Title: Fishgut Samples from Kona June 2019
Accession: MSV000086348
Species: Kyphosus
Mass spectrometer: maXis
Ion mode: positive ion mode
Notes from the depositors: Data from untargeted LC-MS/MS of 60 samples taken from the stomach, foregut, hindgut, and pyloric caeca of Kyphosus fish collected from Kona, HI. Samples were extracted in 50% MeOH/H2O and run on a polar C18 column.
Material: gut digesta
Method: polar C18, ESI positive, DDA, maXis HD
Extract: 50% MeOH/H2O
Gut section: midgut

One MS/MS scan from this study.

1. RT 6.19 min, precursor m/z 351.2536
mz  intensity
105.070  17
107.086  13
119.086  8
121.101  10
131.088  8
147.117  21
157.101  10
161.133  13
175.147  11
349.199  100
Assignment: The ion is C21H35O4+. Some main peaks are unassigned, so the spectrum may be mixed.
